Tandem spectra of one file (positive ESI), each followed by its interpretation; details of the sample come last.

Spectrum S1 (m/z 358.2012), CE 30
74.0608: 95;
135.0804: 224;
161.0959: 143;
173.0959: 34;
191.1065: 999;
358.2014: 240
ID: Likely Bisphenol A diglycidyl ether, CC(C)(c1ccc(OCC2CO2)cc1)c1ccc(OCC2CO2)cc1 (C21H24O4, [M+NH4]+). Likely class: Benzene and substituted derivatives. Estimated probability 0.89. It comes off at 4.8 min.
Peak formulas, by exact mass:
  m/z 358.2014 C21H28NO4+ (precursor)
  m/z 191.1065 C12H15O2+ (piece *C(C)(C)c1ccc(OCC2CO2)cc1)
  m/z 161.0959 C11H13O+ (loss of C10H15NO3)
  m/z 135.0804 C9H11O+
Possible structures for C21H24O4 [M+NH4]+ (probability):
  Bisphenol A diglycidyl ether, CC(C)(c1ccc(OCC2CO2)cc1)c1ccc(OCC2CO2)cc1 0.89
  none of these 0.11

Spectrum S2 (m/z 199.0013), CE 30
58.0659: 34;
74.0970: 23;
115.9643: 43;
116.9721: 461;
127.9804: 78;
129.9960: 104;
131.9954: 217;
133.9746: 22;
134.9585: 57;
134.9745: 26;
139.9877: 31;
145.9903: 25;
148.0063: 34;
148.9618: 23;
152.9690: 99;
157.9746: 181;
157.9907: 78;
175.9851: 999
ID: Reads as inorganic or metal-containing ion. Estimated probability 0.80. It comes off at 4.8 min.

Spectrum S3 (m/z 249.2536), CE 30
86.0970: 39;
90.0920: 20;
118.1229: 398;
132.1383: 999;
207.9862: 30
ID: By mass alone: 132.1383 C7H18NO+, 118.1229 C6H16NO+. Formula: undetermined. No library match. It comes off at 4.7 min.

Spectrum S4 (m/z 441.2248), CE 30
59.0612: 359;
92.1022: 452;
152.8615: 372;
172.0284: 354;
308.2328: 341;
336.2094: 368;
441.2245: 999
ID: Ion formula C24H34NaO6+; adduct and structure open. This ion alone may not settle the call. It comes off at 4.8 min.

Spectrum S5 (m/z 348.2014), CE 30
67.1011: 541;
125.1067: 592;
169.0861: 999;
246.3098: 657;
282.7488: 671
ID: Ion formula probably C16H30NO7+. Much of the strong signal is not assigned to this ion. It comes off at 4.8 min.

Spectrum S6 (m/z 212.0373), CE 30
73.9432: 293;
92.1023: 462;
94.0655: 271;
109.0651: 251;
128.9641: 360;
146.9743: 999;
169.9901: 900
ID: Probably not a sample metabolite as such: iron adduct ion, FeC8H14NO2+. This scan alone may not settle the call. Estimated probability 0.70. The spectrum may be mixed. It comes off at 4.7 min.

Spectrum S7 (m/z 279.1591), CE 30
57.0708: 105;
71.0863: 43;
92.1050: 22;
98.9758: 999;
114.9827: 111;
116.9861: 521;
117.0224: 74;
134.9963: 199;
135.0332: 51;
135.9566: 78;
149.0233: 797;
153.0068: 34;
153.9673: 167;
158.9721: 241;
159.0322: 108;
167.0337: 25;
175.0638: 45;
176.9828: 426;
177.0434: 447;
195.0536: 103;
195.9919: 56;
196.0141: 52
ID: Ion formula probably C16H23O4+. This scan alone may not settle the call. Much of the strong signal is not assigned to this ion. The spectrum may be mixed. It comes off at 4.8 min.

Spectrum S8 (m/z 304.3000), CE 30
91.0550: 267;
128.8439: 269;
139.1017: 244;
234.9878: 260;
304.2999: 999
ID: Ion formula probably C21H38N+. The spectrum may be mixed. It comes off at 4.8 min.

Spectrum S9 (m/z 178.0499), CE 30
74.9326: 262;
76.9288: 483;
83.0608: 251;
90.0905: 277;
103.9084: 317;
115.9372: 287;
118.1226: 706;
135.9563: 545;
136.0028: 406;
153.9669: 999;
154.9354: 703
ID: Probably not a sample metabolite as such: nickel adduct ion, NiC6H16O2+. Estimated probability 0.69. It comes off at 4.8 min.

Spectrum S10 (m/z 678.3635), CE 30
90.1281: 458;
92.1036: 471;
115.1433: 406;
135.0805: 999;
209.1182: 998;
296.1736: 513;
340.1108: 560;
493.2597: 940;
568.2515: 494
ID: [M+NH4]+ of C39H48O9; best candidate, uncertain: CC(C)(c1ccc(OCC(O)CO)cc1)c1ccc(OCC(O)COc2ccc(C(C)(C)c3ccc(OCC(O)CO)cc3)cc2)cc1. Likely class: Benzene and substituted derivatives. This scan alone may not settle the call. Estimated probability 0.56. It comes off at 4.7 min.
Peak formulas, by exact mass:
  m/z 493.2597 C30H37O6+ (loss of C9H15NO3)
  m/z 340.1108 C23H16O3+•
  m/z 209.1182 C12H17O3+
  m/z 135.0805 C9H11O+
Possible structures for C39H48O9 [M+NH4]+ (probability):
  CC(C)(c1ccc(OCC(O)CO)cc1)c1ccc(OCC(O)COc2ccc(C(C)(C)c3ccc(OCC(O)CO)cc3)cc2)cc1 0.56
  COC(O)COc1ccc(C(C)(C)c2ccc(OCC(O)COc3ccc(C(C)(C)c4ccc(OCC(O)OC)cc4)cc3)cc2)cc1 0.04
  none of these 0.40

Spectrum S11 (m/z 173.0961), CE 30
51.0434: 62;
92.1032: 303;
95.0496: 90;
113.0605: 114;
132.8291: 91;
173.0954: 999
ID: Ion formula probably C12H13O+. This scan alone may not settle the call. The spectrum may be mixed. It comes off at 4.7 min.

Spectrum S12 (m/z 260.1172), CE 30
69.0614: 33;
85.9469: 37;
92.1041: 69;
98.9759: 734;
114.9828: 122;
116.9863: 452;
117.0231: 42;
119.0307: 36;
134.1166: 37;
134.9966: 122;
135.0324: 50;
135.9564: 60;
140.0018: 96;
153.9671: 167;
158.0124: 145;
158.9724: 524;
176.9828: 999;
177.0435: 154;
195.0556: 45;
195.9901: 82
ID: Probably not a sample metabolite as such: calcium adduct ion, CaC10H22NO4+. Estimated probability 0.93. The spectrum may be mixed. It comes off at 4.7 min.

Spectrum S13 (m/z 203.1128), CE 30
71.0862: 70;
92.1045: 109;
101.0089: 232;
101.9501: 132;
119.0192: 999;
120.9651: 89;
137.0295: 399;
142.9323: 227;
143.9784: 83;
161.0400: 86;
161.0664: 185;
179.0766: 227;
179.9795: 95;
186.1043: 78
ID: Probably not a sample metabolite as such: magnesium adduct ion, MgC8H19O4+. Estimated probability 0.80. The spectrum may be mixed. It comes off at 4.7 min.

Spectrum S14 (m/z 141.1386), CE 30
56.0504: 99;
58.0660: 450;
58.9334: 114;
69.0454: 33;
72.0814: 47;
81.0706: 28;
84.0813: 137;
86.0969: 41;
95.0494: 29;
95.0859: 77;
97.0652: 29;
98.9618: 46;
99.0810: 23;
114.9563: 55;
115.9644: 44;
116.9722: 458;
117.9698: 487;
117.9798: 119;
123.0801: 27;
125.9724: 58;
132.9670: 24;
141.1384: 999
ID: Ion formula probably C8H17N2+. The spectrum may be mixed. It comes off at 4.8 min.

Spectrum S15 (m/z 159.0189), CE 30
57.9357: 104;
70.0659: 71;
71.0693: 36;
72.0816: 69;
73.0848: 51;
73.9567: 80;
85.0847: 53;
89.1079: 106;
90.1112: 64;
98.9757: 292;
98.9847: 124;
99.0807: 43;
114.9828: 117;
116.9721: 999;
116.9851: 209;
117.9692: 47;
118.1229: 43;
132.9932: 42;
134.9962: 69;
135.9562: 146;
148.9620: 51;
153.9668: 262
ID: Reads as inorganic or metal-containing ion. Estimated probability 0.80. It comes off at 4.8 min.

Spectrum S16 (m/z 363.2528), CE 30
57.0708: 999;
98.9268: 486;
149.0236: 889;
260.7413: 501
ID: [M+H]+ of C22H34O4; a weak lead is Diheptyl phthalate, CCCCCCCOC(=O)c1ccccc1C(=O)OCCCCCCC or something close to it. Likely class: Benzene and substituted derivatives. Estimated probability 0.53. The spectrum may be mixed. It comes off at 4.7 min.
Peak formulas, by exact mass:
  m/z 149.0236 C8H5O3+
  m/z 57.0708 C4H9+
Possible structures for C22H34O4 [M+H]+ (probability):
  Diisoheptyl phthalate, CC(C)CCCCOC(=O)c1ccccc1C(=O)OCCCCC(C)C 0.30
  Diheptyl phthalate, CCCCCCCOC(=O)c1ccccc1C(=O)OCCCCCCC 0.14
  none of these 0.56

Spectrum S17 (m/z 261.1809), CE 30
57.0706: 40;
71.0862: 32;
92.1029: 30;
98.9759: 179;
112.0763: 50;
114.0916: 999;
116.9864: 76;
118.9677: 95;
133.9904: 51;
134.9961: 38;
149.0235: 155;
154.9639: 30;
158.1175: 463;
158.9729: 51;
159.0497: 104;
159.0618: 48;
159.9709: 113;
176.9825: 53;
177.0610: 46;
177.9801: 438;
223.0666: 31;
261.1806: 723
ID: Ion formula probably C12H25N2O4+. This spectrum alone may not be enough to confirm it. Estimated probability 0.70. It comes off at 4.8 min.
Peak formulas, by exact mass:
  m/z 261.1806 C12H25N2O4+ (precursor)
  m/z 158.1175 C8H16NO2+ (loss of C4H9NO2)
  m/z 114.0916 C6H12NO+ (loss of C6H13NO3)
  m/z 112.0763 C6H10NO+ (loss of C6H15NO3)

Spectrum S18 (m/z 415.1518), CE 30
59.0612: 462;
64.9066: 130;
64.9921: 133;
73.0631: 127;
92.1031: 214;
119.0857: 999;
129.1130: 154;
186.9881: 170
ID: Ion formula C21H28KO6+; adduct and structure open. This ion alone may not settle the call. Much of the strong signal is not assigned to this ion. It comes off at 4.7 min.

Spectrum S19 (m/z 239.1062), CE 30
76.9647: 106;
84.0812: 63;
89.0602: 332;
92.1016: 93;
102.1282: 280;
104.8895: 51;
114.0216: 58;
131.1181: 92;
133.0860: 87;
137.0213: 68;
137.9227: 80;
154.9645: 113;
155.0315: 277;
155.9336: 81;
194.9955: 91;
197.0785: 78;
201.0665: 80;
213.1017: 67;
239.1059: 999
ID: Ion formula probably C8H19N2O4S+. This spectrum alone may not be enough to confirm it. The spectrum may be mixed. It comes off at 4.8 min.

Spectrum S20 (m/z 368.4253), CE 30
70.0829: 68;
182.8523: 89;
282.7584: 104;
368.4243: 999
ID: Ion formula probably C25H54N+. It comes off at 4.8 min.

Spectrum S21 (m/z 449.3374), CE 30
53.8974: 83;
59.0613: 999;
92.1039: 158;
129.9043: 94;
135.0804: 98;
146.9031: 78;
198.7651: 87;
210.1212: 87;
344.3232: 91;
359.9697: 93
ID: Ion formula probably C26H45N2O4+. Estimated probability 0.65. It comes off at 4.8 min.
Peak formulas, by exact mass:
  m/z 135.0804 C9H11O+
  m/z 59.0613 C2H7N2+

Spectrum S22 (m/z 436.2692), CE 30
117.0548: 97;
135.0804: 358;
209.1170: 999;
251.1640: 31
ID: Likely CC(C)OCC(O)COc1ccc(C(C)(C)c2ccc(OCC(O)CO)cc2)cc1 (C24H34O6, [M+NH4]+). Likely class: Benzene and substituted derivatives. Estimated probability 0.78. It comes off at 4.7 min.
Peak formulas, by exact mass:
  m/z 209.1170 C12H17O3+
  m/z 135.0804 C9H11O+
  m/z 117.0548 C5H9O3+
Possible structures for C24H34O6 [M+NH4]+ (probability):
  CC(C)OCC(O)COc1ccc(C(C)(C)c2ccc(OCC(O)CO)cc2)cc1 0.78
  none of these 0.22

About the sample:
Organism: Homo sapiens
Acquired on: Thermo Q Exactive Orbitrap
Sample metadata: method: lipidomics, positive mode; material: cultured CD34+-derived reticulocytes; extract: MeOH:MeCN:H2O (5:3:2)
Data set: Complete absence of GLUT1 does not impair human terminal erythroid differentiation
